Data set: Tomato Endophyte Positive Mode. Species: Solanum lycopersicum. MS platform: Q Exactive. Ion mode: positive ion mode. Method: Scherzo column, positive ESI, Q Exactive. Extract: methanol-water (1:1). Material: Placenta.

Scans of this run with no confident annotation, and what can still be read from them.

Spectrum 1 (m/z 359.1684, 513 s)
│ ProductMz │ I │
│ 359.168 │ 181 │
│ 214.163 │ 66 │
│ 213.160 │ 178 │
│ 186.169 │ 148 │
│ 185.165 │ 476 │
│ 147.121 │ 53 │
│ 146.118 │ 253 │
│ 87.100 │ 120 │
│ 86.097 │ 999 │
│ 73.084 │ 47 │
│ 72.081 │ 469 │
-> Fragments with one fitting formula: 146.118 C7H16NO2+, 86.097 C5H12N+, 72.081 C4H10N+. Possible markers: 86.097 (leucine or isoleucine immonium).

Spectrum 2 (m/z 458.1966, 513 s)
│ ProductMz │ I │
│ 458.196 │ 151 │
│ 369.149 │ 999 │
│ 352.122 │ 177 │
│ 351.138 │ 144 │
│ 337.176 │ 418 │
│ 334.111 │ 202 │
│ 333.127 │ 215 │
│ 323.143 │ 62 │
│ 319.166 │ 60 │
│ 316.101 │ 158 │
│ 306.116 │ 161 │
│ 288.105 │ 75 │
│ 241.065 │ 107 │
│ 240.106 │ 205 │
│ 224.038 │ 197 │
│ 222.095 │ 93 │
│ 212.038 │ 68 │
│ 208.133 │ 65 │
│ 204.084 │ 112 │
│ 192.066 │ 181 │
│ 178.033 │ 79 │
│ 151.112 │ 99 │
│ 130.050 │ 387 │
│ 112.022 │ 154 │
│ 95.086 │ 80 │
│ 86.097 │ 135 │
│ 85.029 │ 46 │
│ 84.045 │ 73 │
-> Ion formula probably C28H28NO5+. This ion alone may not settle the call.
Fragment ions: 458.196: C28H28NO5+ precursor; 369.149: C25H21O3+ (loss of C3H7NO2); 351.138: C25H19O2+ (loss of C3H9NO3); 333.127: C25H17O+ (loss of C3H11NO4); 323.143: C24H19O+ (loss of C4H9NO4); 208.133: C12H18NO2+; 192.066: C10H10NO3+; 151.112: C10H15O+; 130.050: C5H8NO3+; 95.086: C7H11+; 86.097: C5H12N+; 85.029: C4H5O2+; 84.045: C4H6NO+

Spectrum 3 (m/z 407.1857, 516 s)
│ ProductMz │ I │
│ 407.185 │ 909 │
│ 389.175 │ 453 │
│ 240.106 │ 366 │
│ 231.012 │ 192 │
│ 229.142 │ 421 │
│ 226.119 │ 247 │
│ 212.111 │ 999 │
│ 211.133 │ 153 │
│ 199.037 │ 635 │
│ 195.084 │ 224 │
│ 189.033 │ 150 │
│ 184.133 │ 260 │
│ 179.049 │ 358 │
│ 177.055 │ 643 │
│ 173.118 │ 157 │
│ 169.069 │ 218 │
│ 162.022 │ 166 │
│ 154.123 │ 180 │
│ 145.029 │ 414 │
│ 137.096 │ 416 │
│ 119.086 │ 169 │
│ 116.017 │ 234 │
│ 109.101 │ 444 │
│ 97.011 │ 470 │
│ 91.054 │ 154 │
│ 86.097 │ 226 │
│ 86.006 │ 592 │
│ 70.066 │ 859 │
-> Precursor loses H2O to 389.175. Fragments with one fitting formula: 173.118 C9H17O3+, 154.123 C9H16NO+, 137.096 C9H13O+, 119.086 C9H11+, 109.101 C8H13+, 91.054 C7H7+, 86.097 C5H12N+, 70.066 C4H8N+. Possible markers: 91.054 (benzyl or tropylium), 86.097 (leucine or isoleucine immonium), 70.066 (proline immonium).

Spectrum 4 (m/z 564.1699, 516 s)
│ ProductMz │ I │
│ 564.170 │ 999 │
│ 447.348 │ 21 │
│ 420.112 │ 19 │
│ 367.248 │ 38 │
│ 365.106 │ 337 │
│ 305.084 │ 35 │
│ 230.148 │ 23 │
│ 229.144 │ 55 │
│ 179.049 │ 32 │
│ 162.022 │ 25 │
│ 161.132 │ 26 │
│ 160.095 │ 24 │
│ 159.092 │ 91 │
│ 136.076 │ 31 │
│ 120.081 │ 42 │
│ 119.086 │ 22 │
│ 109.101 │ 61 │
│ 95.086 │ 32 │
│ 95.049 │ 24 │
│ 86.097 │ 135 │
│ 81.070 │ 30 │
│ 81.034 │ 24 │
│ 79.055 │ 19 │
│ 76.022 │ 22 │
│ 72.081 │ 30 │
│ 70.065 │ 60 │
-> Fragments with one fitting formula: 161.132 C12H17+, 159.092 C10H11N2+, 136.076 C8H10NO+, 120.081 C8H10N+, 119.086 C9H11+, 109.101 C8H13+, 95.086 C7H11+, 95.049 C6H7O+, 86.097 C5H12N+, 81.070 C6H9+, 81.034 C5H5O+, 79.055 C6H7+, 72.081 C4H10N+, 70.065 C4H8N+. Possible markers: 159.092 (tryptophan immonium), 70.065 (proline immonium). Tentative formulas, best first: C20H31N5O12P+ (92% of fragment height).

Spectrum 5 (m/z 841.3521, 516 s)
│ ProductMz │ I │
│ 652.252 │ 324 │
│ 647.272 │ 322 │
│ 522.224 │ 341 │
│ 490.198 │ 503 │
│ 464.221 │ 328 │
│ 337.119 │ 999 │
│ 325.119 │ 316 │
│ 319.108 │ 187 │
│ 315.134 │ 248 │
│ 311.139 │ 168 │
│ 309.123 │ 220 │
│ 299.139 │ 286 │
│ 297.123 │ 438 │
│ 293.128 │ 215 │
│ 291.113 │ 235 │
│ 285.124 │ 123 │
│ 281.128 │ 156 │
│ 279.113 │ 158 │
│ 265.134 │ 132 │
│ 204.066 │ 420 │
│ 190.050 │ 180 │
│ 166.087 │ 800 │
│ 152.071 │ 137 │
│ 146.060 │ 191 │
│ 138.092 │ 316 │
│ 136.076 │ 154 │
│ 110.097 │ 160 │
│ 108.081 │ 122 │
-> [M+H]+ of C41H52N4O15; a weak lead is COC(=O)C1C(=O)c2c([nH]c(Cc3[nH]c(C=O)c(C)c3CCOC3OC(CO)C(O)C(O)C3O)c2C)C1c1[nH]c(CC2NC(=O)C(C(O)CO)=C2C)c(C)c1CCC(=O)O or something close to it.
Chance of each structure for C41H52N4O15 [M+H]+: 0.55 COC(=O)C1C(=O)c2c([nH]c(Cc3[nH]c(C=O)c(C)c3CCOC3OC(CO)C(O)C(O)C3O)c2C)C1c1[nH]c(CC2NC(=O)C(C(O)CO)=C2C)c(C)c1CCC(=O)O; 0.03 COC(=O)C1C(=O)c2c([nH]c(Cc3[nH]c(C=O)c(C)c3CCO)c2C)C1c1[nH]c(CC2NC(=O)C(C(O)CO)=C2C)c(C)c1CCC(=O)OC1OC(CO)C(O)C(O)C1O (in silico); 0.42 none of these
Fragment ions: 522.224: C28H32N3O7+; 490.198: C27H28N3O6+; 337.119: C19H17N2O4+; 325.119: C18H17N2O4+; 319.108: C19H15N2O3+; 315.134: C17H19N2O4+; 311.139: C18H19N2O3+; 309.123: C18H17N2O3+; 299.139: C17H19N2O3+; 297.123: C17H17N2O3+; 293.128: C18H17N2O2+; 291.113: C18H15N2O2+; 285.124: C16H17N2O3+; 281.128: C17H17N2O2+; 279.113: C17H15N2O2+; 265.134: C17H17N2O+; 204.066: C11H10NO3+; 190.050: C10H8NO3+; 166.087: C9H12NO2+; 152.071: C8H10NO2+; 146.060: C9H8NO+; 138.092: C8H12NO+; 136.076: C8H10NO+; 110.097: C7H12N+; 108.081: C7H10N+

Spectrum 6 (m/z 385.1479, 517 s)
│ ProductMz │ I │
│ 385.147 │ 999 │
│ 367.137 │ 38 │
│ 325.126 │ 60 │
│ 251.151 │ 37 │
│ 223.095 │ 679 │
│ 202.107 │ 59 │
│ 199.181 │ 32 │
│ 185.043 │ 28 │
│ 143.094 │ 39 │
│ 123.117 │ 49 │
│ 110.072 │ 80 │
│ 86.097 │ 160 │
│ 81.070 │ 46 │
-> Precursor loses C6H10O5 to 223.095. Fragments with one fitting formula: 123.117 C9H15+, 110.072 C5H8N3+, 86.097 C5H12N+, 81.070 C6H9+. Possible markers: 86.097 (leucine or isoleucine immonium). Tentative formulas, best first: C14H21N6O7+ (96% of fragment height).

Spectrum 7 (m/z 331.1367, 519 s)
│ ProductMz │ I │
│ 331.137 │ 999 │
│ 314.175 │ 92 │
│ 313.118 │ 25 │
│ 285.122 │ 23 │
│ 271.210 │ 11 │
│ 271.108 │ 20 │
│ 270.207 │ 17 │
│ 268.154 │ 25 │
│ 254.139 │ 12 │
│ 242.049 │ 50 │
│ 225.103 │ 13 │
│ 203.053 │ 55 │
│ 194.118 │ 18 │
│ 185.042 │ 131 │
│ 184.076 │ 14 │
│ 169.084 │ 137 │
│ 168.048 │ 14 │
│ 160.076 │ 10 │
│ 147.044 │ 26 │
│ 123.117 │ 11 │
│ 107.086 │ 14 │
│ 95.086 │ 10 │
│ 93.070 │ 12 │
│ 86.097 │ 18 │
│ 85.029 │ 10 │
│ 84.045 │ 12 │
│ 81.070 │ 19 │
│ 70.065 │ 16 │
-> Precursor loses C6H10O5 to 169.084. Fragments with one fitting formula: 123.117 C9H15+, 107.086 C8H11+, 95.086 C7H11+, 93.070 C7H9+, 86.097 C5H12N+, 85.029 C4H5O2+, 84.045 C4H6NO+, 81.070 C6H9+, 70.065 C4H8N+.

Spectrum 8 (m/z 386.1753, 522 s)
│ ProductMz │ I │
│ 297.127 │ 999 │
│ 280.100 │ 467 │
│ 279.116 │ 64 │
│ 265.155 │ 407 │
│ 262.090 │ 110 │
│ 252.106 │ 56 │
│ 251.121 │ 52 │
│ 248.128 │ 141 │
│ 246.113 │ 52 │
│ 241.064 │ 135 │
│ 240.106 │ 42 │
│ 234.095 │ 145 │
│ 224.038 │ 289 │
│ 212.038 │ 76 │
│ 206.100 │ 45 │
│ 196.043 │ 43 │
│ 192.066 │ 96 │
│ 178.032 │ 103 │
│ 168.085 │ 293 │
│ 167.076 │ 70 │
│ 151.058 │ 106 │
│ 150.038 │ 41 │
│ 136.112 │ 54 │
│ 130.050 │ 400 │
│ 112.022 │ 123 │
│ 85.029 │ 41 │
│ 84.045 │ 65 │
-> Fragments with one fitting formula: 136.112 C9H14N+, 130.050 C5H8NO3+, 84.045 C4H6NO+. Tentative formulas, best first: C17H28N3O5S+ (100% of fragment height).

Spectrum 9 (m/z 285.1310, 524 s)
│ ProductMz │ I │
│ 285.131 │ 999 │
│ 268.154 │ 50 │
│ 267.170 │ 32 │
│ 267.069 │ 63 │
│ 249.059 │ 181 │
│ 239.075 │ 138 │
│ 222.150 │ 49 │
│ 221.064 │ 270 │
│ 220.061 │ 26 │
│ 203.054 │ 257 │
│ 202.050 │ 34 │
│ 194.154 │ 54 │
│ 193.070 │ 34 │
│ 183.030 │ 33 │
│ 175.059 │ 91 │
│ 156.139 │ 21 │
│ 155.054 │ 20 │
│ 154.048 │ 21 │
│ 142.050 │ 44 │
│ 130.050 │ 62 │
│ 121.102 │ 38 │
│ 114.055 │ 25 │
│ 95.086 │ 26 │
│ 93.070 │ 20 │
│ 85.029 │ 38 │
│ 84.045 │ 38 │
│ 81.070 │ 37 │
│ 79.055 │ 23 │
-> Ion formula probably C12H22NaO6+. A better scan would help confirm this.

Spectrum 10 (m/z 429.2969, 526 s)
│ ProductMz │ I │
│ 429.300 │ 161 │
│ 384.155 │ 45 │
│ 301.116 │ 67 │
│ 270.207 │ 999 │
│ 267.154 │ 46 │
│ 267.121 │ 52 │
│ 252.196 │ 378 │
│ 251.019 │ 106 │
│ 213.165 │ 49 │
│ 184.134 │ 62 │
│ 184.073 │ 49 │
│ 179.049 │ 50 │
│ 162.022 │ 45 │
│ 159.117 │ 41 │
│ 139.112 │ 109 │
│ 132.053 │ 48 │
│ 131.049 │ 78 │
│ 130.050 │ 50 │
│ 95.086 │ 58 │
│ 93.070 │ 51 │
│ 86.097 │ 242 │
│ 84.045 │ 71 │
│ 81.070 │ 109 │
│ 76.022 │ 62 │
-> Tentative formulas, best first: C22H41N2O6+ (73% of fragment height). If right, neutral C22H40N2O6, [M+H]+. If C22H41N2O6+: fragments: 270.207 C15H28NO3+, 252.196 C15H26NO2+, 184.134 C10H18NO2+, 179.049 C13H7O+, 159.117 C12H15+, 139.112 C9H15O+, 131.049 C9H7O+, 130.050 C5H8NO3+, 95.086 C7H11+, 93.070 C7H9+, 86.097 C5H12N+, 84.045 C4H6NO+, 81.070 C6H9+.

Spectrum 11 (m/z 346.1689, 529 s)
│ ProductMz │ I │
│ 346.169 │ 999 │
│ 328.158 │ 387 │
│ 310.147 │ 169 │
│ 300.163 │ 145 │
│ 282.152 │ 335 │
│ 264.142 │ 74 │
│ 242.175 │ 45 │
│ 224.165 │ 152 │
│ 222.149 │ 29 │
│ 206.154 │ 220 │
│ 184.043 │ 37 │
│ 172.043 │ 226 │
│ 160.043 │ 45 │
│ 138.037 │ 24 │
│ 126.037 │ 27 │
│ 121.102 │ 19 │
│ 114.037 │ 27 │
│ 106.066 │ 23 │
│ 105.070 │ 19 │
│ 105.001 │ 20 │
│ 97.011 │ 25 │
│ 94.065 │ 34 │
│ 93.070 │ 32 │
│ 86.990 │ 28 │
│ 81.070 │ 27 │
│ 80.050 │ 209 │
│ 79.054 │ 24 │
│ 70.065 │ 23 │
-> Ion C16H28NO5S+, likely [M+H]+ of C16H27NO5S; structure open.
Fragment ions: 346.169: C16H28NO5S+ precursor; 328.158: C16H26NO4S+ (loss of H2O); 310.147: C16H24NO3S+ (loss of 2 H2O); 300.163: C15H26NO3S+ (loss of CH2O2); 282.152: C15H24NO2S+ (loss of CH2O2 + H2O); 264.142: C15H22NOS+ (loss of CH6O4); 242.175: C13H24NO3+ (loss of C3H4O2S); 224.165: C13H22NO2+ (loss of C3H6O3S); 222.149: C13H20NO2+ (loss of C3H8O3S); 206.154: C13H20NO+ (loss of C3H8O4S); 184.043: C8H10NO2S+ (loss of C8H18O3); 172.043: C7H10NO2S+ (loss of C9H18O3); 160.043: C6H10NO2S+ (loss of C10H18O3); 138.037: C7H8NS+; 126.037: C6H8NS+; 121.102: C9H13+; 114.037: C5H8NS+; 106.066: C7H8N+; 105.070: C8H9+; 105.001: C3H5O2S+; 97.011: C5H5S+; 94.065: C6H8N+; 93.070: C7H9+; 86.990: C3H3OS+; 81.070: C6H9+; 80.050: C5H6N+; 79.054: C6H7+; 70.065: C4H8N+

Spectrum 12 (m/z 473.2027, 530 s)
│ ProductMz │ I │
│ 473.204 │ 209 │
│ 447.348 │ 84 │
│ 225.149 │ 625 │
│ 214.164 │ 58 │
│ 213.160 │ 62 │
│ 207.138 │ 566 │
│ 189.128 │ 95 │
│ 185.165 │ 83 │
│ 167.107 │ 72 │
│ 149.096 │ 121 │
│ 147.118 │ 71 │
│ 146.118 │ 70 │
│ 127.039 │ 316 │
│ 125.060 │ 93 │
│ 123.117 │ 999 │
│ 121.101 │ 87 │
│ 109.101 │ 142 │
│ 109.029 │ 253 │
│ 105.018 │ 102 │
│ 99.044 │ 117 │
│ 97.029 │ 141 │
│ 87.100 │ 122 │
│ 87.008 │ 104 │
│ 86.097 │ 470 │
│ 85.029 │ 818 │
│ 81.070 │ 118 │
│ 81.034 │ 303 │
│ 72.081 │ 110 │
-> Precursor loses C12H20O10 to 149.096. Fragments with one fitting formula: 149.096 C10H13O+, 146.118 C7H16NO2+, 127.039 C6H7O3+, 125.060 C7H9O2+, 123.117 C9H15+, 121.101 C9H13+, 109.101 C8H13+, 109.029 C6H5O2+, 105.018 C3H5O4+, 99.044 C5H7O2+, 97.029 C5H5O2+, 87.008 C3H3O3+, 86.097 C5H12N+, 85.029 C4H5O2+, 81.070 C6H9+, 81.034 C5H5O+, 72.081 C4H10N+. Possible markers: 86.097 (leucine or isoleucine immonium).

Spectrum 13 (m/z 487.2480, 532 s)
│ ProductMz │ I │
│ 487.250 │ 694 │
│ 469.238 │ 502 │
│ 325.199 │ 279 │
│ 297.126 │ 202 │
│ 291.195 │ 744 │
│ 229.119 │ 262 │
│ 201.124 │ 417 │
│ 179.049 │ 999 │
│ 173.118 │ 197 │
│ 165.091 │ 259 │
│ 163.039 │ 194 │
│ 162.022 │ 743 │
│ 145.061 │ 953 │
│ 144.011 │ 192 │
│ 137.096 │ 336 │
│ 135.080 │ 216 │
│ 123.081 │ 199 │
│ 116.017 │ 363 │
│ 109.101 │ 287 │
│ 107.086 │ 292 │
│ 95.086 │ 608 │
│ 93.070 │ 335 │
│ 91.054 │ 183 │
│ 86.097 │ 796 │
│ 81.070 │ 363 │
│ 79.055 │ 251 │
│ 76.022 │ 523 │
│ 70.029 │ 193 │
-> Precursor loses H2O to 469.238. Tentative formulas, best first: C23H39N2O7S+ (100% of fragment height). If C23H39N2O7S+: assigned ions: 469.238 C23H37N2O6S+, 297.126 C14H21N2O3S+, 291.195 C18H27O3+, 229.119 C10H17N2O4+, 201.124 C9H17N2O3+, 173.118 C9H17O3+, 165.091 C10H13O2+, 163.039 C9H7O3+, 162.022 C5H8NO3S+, 145.061 C5H9N2O3+, 144.011 C5H6NO2S+, 137.096 C9H13O+, 135.080 C9H11O+, 123.081 C8H11O+, 116.017 C4H6NOS+, 109.101 C8H13+, 107.086 C8H11+, 95.086 C7H11+, 93.070 C7H9+, 91.054 C7H7+, 86.097 C5H12N+, 81.070 C6H9+, 79.055 C6H7+, 76.022 C2H6NS+, 70.029 C3H4NO+.

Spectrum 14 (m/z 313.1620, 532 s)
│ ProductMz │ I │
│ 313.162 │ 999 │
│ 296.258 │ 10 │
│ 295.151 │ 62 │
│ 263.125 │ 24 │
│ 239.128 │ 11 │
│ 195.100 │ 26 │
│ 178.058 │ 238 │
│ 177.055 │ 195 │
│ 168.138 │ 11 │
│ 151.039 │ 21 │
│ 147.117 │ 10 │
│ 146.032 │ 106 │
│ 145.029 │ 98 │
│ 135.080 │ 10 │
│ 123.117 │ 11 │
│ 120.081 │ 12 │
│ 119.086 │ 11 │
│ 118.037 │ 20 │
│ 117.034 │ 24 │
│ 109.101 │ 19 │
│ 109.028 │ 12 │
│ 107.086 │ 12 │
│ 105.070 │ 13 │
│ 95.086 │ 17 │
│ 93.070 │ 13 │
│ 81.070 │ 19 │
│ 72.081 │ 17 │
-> Ion formula probably C14H26NaO6+. The call may need more than this one scan.

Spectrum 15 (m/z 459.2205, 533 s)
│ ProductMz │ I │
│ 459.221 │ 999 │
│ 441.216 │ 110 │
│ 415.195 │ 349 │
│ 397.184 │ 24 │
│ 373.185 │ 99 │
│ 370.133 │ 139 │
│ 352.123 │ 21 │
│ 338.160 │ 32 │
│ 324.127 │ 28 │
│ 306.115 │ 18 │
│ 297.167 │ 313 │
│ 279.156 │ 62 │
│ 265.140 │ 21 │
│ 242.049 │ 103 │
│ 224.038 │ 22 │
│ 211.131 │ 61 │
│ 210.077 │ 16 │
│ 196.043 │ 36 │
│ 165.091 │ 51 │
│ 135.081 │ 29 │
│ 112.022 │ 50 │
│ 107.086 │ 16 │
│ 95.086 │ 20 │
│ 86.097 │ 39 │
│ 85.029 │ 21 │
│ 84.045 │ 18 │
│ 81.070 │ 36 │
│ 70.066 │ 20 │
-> Precursor loses C6H10O5 to 297.167, C6H12O6 to 279.156. Fragments with one fitting formula: 135.081 C9H11O+, 95.086 C7H11+, 86.097 C5H12N+, 85.029 C4H5O2+, 84.045 C4H6NO+, 81.070 C6H9+, 70.066 C4H8N+.
